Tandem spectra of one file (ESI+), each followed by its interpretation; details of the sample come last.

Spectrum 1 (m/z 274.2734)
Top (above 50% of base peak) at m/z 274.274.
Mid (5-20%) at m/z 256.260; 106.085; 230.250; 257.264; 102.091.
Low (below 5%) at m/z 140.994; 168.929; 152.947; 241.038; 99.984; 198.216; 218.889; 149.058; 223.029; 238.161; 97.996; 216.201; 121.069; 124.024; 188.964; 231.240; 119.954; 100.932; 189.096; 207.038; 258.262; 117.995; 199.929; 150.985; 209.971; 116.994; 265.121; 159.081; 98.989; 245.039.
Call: Ion formula C16H36NO2+; adduct and structure open. Retention 417 s.

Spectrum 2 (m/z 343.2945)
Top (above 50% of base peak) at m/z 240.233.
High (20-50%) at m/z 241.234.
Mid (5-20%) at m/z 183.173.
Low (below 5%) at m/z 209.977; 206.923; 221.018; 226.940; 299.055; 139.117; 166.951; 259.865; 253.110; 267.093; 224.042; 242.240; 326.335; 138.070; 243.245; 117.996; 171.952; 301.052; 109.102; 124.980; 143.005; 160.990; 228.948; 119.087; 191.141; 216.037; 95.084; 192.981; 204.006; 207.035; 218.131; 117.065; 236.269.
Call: Ion formula C19H39N2O3+; adduct and structure open. A better scan would help confirm this. (p = 0.95). Retention 417 s.
Peak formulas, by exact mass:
- 183.173 C12H23O+ (C7H16N2O2 lost)
- 240.233 C15H30NO+ (C4H9NO2 lost)

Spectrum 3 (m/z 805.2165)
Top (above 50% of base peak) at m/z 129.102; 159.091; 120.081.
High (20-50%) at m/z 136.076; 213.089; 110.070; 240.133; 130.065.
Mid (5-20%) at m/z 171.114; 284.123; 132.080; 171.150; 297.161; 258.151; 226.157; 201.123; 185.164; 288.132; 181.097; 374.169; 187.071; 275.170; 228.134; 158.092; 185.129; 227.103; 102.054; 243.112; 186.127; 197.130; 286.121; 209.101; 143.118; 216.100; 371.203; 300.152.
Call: Low-mass fragments fit 171.150 C9H19N2O+, 159.091 C10H11N2+, 130.065 C9H8N+, 120.081 C8H10N+, 102.054 C4H8NO2+. Retention 423 s.

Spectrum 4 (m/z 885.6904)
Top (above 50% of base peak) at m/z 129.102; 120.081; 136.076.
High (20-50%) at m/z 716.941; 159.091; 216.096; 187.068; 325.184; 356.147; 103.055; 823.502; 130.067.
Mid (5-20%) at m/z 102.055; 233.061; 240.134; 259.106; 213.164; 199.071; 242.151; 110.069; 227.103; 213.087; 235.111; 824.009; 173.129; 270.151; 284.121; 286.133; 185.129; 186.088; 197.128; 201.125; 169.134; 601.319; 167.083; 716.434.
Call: Low-mass fragments fit 169.134 C9H17N2O+, 159.091 C10H11N2+, 120.081 C8H10N+, 102.055 C4H8NO2+. Retention 427 s.

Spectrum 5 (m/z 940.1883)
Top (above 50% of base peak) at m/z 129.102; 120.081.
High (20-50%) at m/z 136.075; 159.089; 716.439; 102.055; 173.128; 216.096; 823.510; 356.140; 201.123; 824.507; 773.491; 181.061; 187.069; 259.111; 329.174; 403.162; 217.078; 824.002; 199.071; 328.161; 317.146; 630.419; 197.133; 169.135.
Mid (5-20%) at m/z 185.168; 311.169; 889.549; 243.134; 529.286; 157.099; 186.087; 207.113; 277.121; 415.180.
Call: Low-mass fragments fit 120.081 C8H10N+, 102.055 C4H8NO2+. Retention 430 s.

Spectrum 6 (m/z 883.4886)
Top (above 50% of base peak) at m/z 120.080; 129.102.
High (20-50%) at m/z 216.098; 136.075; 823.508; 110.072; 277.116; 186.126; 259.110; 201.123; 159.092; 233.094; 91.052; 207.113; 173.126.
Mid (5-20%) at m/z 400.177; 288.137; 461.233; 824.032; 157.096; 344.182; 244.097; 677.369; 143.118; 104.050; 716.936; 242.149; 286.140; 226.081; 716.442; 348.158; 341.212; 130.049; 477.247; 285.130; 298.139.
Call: Low-mass fragments fit 143.118 C7H15N2O+, 130.049 C5H8NO3+, 120.080 C8H10N+, 104.050 C7H6N+. Retention 438 s.

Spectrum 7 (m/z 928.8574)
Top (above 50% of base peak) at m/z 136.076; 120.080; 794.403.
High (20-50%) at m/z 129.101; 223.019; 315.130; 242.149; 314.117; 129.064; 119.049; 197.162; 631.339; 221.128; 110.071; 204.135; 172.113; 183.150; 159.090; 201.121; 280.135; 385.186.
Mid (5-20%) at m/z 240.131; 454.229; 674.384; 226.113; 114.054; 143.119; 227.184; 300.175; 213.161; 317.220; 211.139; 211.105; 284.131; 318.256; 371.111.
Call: Low-mass fragments fit 172.113 C12H14N+, 143.119 C7H15N2O+, 120.080 C8H10N+, 114.054 C5H8NO2+. Retention 447 s.

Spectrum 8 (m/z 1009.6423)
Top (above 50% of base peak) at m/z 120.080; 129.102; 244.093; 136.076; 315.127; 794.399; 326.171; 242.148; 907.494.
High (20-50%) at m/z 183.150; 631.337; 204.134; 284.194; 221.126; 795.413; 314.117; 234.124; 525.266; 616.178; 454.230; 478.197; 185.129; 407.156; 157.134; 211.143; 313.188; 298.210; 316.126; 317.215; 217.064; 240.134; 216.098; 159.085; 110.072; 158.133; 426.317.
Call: Low-mass fragments fit 157.134 C8H17N2O+, 120.080 C8H10N+. Retention 450 s.

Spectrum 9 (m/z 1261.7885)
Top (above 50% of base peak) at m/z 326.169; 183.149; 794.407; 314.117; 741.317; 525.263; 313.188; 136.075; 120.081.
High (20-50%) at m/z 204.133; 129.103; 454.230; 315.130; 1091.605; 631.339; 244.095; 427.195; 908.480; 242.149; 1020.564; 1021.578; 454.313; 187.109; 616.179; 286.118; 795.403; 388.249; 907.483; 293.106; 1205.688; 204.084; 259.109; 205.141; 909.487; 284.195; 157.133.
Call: Low-mass fragments fit 129.103 C6H13N2O+, 120.081 C8H10N+. Retention 455 s.

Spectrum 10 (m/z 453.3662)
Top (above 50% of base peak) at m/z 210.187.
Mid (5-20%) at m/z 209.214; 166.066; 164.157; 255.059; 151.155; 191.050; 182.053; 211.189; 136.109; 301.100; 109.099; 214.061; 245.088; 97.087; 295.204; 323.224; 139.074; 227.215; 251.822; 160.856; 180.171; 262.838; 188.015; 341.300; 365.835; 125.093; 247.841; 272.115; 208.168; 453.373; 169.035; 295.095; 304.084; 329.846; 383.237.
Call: Tentative composition C26H49N2O4+. A better scan would help confirm this. Retention 459 s.

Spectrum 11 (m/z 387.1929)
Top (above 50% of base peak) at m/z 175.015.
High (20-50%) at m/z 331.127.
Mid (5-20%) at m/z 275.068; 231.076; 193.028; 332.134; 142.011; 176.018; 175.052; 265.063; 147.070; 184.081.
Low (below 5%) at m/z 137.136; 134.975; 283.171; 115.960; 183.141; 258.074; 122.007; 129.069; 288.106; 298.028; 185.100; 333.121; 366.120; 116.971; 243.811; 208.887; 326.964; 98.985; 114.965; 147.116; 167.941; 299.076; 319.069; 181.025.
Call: Tentative composition C21H27N2O5+. A better scan would help confirm this. Retention 469 s.

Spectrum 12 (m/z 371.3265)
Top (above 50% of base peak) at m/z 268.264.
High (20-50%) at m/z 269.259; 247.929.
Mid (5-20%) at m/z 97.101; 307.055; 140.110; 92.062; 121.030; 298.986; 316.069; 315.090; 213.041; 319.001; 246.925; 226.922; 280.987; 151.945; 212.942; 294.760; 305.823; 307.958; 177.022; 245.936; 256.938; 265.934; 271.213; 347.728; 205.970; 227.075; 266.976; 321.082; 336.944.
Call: Tentative composition C21H43N2O3+. Some main peaks are unassigned, so the spectrum may be mixed. Retention 472 s.

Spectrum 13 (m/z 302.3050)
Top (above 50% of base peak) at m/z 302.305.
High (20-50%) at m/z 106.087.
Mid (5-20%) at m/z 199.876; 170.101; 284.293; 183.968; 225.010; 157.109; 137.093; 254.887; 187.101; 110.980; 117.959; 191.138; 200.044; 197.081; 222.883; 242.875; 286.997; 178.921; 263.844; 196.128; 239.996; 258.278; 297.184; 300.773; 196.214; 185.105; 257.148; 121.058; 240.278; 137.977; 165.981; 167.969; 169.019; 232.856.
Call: Ion formula C18H40NO2+; adduct and structure open. Retention 473 s.

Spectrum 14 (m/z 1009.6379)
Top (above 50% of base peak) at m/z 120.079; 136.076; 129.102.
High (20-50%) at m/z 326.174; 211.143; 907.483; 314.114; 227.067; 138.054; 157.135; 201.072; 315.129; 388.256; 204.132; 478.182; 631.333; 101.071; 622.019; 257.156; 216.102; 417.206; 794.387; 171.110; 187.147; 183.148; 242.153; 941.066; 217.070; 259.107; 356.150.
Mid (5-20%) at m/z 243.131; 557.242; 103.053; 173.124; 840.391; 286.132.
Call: Low-mass fragments fit 103.053 C8H7+, 101.071 C4H9N2O+. Retention 474 s.

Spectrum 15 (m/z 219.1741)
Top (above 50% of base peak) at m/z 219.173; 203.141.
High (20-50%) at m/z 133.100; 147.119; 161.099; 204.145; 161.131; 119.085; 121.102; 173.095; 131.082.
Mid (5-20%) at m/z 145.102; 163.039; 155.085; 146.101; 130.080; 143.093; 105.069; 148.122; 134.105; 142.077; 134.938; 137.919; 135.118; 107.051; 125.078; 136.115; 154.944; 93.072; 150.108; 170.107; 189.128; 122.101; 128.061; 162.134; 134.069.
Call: Ion formula C15H23O+; adduct and structure open. Retention 476 s.

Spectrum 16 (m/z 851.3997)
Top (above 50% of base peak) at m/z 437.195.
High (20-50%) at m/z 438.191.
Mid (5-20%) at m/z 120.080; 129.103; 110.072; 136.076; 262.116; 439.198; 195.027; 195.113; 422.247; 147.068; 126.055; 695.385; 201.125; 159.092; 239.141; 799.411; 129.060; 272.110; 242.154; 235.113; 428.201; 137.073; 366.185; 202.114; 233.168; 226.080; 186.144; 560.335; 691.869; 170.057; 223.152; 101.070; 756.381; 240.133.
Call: Low-mass fragments fit 136.076 C8H10NO+, 120.080 C8H10N+. Retention 477 s.

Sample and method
Species: Homo sapiens
Instrument: maXis
Method: aqueous extract, maXis
Material: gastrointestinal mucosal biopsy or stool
Data set: Human dataset
Tags: Human, Gastrointestinal tract
